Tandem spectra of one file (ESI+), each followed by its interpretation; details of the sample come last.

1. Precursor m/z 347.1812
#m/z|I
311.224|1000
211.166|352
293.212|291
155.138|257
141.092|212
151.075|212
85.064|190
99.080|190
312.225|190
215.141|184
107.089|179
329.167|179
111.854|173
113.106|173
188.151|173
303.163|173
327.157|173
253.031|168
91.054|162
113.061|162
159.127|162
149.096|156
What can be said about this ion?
Neutral losses: C5H8O4 to 215.141. Low-mass fragments fit 113.106 C6H13N2+. No formula scored well. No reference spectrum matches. Eluted at 3.8 min.

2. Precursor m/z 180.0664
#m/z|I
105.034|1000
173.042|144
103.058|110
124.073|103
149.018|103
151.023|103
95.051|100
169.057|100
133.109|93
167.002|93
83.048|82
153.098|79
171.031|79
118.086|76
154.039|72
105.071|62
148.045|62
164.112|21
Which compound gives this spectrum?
Neutral losses: C2H5NO2 to 105.034. Ranked ion formulas (unconfirmed): C9H10NO3+, score 0.50. The first would be C9H9NO3 as [M+H]+. Assuming C9H10NO3+: fragments: 105.071 C8H9+, 105.034 C7H5O+, 95.051 C6H7O+, 83.048 C5H7O+. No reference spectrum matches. Eluted at 4.1 min.

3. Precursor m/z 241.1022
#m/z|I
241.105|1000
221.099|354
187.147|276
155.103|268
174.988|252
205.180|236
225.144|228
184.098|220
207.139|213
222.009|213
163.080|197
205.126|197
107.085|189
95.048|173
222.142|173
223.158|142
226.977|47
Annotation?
Neutral losses: HCl to 205.126, C3H2O3 to 155.103. No formula scored well. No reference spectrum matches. Eluted at 4.3 min.

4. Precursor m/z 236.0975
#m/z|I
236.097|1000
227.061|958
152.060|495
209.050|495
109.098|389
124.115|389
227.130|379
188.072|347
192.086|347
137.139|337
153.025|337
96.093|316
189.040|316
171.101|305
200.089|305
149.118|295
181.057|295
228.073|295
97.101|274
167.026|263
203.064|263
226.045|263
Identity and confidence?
Low-mass fragments fit 97.101 C7H13+. No formula scored well. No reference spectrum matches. Eluted at 4.3 min.

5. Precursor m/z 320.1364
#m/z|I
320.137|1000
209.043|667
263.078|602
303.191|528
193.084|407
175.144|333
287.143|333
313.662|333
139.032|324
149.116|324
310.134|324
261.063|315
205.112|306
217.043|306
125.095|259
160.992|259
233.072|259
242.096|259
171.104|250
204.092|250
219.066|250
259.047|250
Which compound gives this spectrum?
Neutral losses: C3H9N to 261.063. Low-mass fragments fit 149.116 C7H17O3+. No formula scored well. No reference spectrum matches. Eluted at 5.1 min.

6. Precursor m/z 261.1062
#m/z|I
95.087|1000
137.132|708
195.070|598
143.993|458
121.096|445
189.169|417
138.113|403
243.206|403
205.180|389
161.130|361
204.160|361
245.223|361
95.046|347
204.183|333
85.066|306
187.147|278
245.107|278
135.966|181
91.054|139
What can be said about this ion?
Tentative composition C13H18NaO4+. Another ion of the same compound would help confirm this. Eluted at 6.2 min.

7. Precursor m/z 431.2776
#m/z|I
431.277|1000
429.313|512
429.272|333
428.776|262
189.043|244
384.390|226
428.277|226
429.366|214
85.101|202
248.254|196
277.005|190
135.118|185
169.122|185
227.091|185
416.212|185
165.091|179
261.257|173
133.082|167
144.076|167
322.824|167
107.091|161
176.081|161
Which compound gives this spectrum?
Low-mass fragments fit 135.118 C10H15+, 85.101 C6H13+. No formula scored well. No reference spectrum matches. Eluted at 6.7 min.

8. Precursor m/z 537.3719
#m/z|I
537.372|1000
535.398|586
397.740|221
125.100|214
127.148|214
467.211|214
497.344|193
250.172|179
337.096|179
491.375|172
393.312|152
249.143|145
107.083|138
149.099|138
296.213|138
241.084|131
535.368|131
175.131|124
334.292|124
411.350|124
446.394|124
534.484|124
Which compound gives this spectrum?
Neutral losses: C8H13NO5 to 334.292. Low-mass fragments fit 127.148 C9H19+. No formula scored well. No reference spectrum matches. Eluted at 8.0 min.

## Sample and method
Instrument: maXis
Run type: blank
Method: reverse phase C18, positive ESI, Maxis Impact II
Data set: Lululemon clothes study
